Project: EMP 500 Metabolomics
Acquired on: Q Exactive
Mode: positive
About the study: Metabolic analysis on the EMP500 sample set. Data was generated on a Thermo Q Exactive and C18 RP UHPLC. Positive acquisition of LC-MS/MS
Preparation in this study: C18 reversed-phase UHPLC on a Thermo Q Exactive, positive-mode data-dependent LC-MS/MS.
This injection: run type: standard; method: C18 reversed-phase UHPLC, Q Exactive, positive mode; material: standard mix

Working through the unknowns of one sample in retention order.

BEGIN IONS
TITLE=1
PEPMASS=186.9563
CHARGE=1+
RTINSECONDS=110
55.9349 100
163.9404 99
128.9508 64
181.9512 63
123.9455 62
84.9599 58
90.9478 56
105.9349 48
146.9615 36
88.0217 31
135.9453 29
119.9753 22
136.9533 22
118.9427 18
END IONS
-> Likely inorganic or metal-containing ion. Confidence 0.80.

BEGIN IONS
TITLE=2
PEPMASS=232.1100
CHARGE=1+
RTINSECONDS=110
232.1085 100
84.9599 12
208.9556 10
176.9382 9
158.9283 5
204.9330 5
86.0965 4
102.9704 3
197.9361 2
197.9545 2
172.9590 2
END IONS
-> Likely inorganic or metal-containing ion. Confidence 0.80.

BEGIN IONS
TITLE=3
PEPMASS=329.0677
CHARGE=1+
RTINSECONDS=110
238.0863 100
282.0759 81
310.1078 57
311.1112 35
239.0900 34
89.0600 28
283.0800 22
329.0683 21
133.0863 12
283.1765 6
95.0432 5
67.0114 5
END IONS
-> Composition C13H14N4NaO3S+; not identified further. This ion alone may not settle the call.

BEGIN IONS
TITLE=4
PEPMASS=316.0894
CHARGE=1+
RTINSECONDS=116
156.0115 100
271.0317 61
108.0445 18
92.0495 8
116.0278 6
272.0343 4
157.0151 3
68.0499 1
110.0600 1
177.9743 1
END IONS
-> Precursor loses C2H7N to 271.0317. Small ions: 92.0495 C6H6N+. Formula: undetermined. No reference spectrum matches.

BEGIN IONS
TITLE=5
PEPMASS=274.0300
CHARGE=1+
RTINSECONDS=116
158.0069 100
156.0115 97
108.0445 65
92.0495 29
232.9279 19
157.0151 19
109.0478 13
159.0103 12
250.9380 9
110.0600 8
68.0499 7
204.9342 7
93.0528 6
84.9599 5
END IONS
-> Small ions: 92.0495 C6H6N+, 68.0499 C4H6N+. Formula: undetermined. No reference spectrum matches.

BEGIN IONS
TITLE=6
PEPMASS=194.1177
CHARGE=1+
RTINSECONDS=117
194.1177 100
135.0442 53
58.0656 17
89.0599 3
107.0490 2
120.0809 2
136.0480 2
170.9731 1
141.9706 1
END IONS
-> Ion C11H16NO2+, likely [M]+ of C11H16NO2; structure open. Confidence 0.88.
Peak assignments: m/z 58.0656 C3H8N+ | m/z 107.0490 C7H7O+ | m/z 135.0442 C8H7O2+ | m/z 194.1177 C11H16NO2+ (precursor)
Ranked candidates for C11H16NO2 [M]+: (4-carboxyphenyl)methyl-trimethylazanium, C[N+](C)(C)Cc1ccc(C(=O)O)cc1 (57%) | (3-carboxyphenyl)methyl-trimethylazanium, C[N+](C)(C)Cc1cccc(C(=O)O)c1 (6%) | other (37%)

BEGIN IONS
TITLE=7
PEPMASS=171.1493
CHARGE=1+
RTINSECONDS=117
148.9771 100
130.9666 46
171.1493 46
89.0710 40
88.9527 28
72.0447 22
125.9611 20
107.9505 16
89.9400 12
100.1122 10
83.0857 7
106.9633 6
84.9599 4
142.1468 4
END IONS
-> Tentative composition C9H19N2O+. Much of the strong signal is not assigned to this ion.

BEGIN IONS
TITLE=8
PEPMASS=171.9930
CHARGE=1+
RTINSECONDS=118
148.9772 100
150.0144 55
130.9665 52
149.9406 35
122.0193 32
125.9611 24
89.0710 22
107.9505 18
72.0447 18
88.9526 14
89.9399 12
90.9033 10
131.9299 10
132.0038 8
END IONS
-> Reads as iron adduct ion (FeC4H8N2O2+). Confidence 0.83.
